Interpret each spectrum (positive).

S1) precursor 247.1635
229.137 80
206.142 144 C10H16N5+ loss of C2H3N
163.962 91
125.084 64 C5H9N4+ loss of C7H10N2
124.087 999 C6H10N3+ loss of C6H9N3
124.061 214
80.951 83
Assignment: Best ion formula, uncertain: C12H19N6+. This scan alone may not settle the call. Eluted at 594 s.

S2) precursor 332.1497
315.239 148
314.243 205
295.185 135
287.133 87
239.238 111
211.086 141
180.913 178
149.061 999 C9H9O2+ loss of C9H13NO3
Assignment: Ion formula C18H22NO5+; adduct and structure open. This scan alone may not settle the call. Eluted at 542 s.

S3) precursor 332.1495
330.130 102
330.070 102
294.213 121
184.075 157 C12H10NO+ loss of C6H12O4
169.077 121
150.064 280
149.060 999 C9H9O2+ loss of C9H13NO3
149.009 44
105.037 356
Assignment: Ion formula C18H22NO5+; adduct and structure open. This scan alone may not settle the call. Eluted at 532 s.
Structure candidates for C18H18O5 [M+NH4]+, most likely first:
  Diethylene glycol dibenzoate, O=C(OCCOCCOC(=O)c1ccccc1)c1ccccc1: 0.30
  none of these: 0.70

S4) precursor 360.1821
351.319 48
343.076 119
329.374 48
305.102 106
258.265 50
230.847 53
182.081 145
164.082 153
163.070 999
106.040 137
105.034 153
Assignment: Ion formula C20H26NO5+; adduct and structure open. This scan alone may not settle the call. Some main peaks are unassigned, so the spectrum may be mixed. Eluted at 560 s.

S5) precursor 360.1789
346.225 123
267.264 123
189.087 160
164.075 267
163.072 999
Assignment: Ion formula C20H26NO5+; adduct and structure open. This scan alone may not settle the call. Some main peaks are unassigned, so the spectrum may be mixed. Eluted at 582 s.

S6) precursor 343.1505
341.269 118
341.080 85
341.060 51
165.079 71
164.076 375
163.073 999 C10H11O2+ (*CC(C)OC(=O)c1ccccc1)
163.033 96
110.096 96
Assignment: [M+H]+ of C20H22O5, probably Di(propylene glycol) dibenzoate, CC(COCC(C)OC(=O)c1ccccc1)OC(=O)c1ccccc1. This scan alone may not settle the call. Eluted at 560 s.
Structure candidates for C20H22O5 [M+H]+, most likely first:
  Di(propylene glycol) dibenzoate, CC(COCC(C)OC(=O)c1ccccc1)OC(=O)c1ccccc1: 0.72
  2-(2-benzoyloxypropoxy)propyl benzoate, CC(COC(=O)c1ccccc1)OCC(C)OC(=O)c1ccccc1: 0.03
  none of these: 0.25

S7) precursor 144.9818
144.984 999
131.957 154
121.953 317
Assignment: Best ion formula, uncertain: C5H2N2NaS+. This scan alone may not settle the call. Eluted at 571 s.

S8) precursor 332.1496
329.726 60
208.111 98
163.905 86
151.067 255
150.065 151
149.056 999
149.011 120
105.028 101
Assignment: Best ion formula, uncertain: C18H22NO5+. This scan alone may not settle the call. Some main peaks are unassigned, so the spectrum may be mixed. Eluted at 548 s.

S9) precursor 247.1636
229.165 62
206.131 102
190.114 83
190.035 91
189.115 75 C10H13N4+ loss of C2H6N2
165.111 71
148.089 106
125.068 91
124.087 999 C6H10N3+ loss of C6H9N3
107.972 100
80.945 85
Assignment: Best ion formula, uncertain: C12H19N6+. This scan alone may not settle the call. Eluted at 595 s.

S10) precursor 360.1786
326.215 61
319.063 61
169.986 63
163.075 999 C10H11O2+ loss of C10H15NO3
105.034 127 C7H5O+
Assignment: Best ion formula, uncertain: C20H26NO5+. Eluted at 564 s.

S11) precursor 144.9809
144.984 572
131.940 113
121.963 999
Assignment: Best ion formula, uncertain: C5H2N2NaS+. This scan alone may not settle the call. Some main peaks are unassigned, so the spectrum may be mixed. Eluted at 570 s.

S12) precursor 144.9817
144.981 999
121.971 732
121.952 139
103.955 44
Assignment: Best ion formula, uncertain: C5H2N2NaS+. This scan alone may not settle the call. Eluted at 533 s.

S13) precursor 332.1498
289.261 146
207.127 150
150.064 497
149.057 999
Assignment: Best ion formula, uncertain: C18H22NO5+. This scan alone may not settle the call. Some main peaks are unassigned, so the spectrum may be mixed. Eluted at 545 s.

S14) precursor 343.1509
341.244 187
340.044 54
318.206 55
309.177 51
271.083 40
255.120 43 C13H19O5+ loss of C7H4
229.147 88
200.050 51
165.083 78
164.077 85
163.076 999 C10H11O2+ (*CC(C)OC(=O)c1ccccc1)
105.027 109
Assignment: [M+H]+ of C20H22O5, probably Di(propylene glycol) dibenzoate, CC(COCC(C)OC(=O)c1ccccc1)OC(=O)c1ccccc1. Eluted at 530 s.
Structure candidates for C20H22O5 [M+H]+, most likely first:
  Di(propylene glycol) dibenzoate, CC(COCC(C)OC(=O)c1ccccc1)OC(=O)c1ccccc1: 0.77
  none of these: 0.23

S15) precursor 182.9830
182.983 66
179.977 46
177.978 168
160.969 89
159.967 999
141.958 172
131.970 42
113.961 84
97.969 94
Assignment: Likely inorganic or metal-containing ion. Eluted at 599 s.

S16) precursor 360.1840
325.191 74
164.155 43
164.082 260
163.074 999 C10H11O2+ loss of C10H15NO3
105.030 90
Assignment: Tentatively Di(propylene glycol) dibenzoate, CC(COCC(C)OC(=O)c1ccccc1)OC(=O)c1ccccc1 (C20H22O5, [M+NH4]+). Class: Benzene and substituted derivatives. Eluted at 564 s.
Structure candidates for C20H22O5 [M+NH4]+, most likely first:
  Di(propylene glycol) dibenzoate, CC(COCC(C)OC(=O)c1ccccc1)OC(=O)c1ccccc1: 0.62
  2-(2-benzoyloxypropoxy)propyl benzoate, CC(COC(=O)c1ccccc1)OCC(C)OC(=O)c1ccccc1: 0.14
  2-(1-benzoyloxypropan-2-yloxy)propyl benzoate, CC(COC(=O)c1ccccc1)OC(C)COC(=O)c1ccccc1: 0.06
  3-(3-benzoyloxypropoxy)propyl benzoate, O=C(OCCCOCCCOC(=O)c1ccccc1)c1ccccc1: 0.04
  none of these: 0.14

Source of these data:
Mass spectrometer: maXis
Study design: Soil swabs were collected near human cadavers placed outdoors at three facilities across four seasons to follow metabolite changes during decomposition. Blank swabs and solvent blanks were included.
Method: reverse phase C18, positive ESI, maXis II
Run type: blank
Project: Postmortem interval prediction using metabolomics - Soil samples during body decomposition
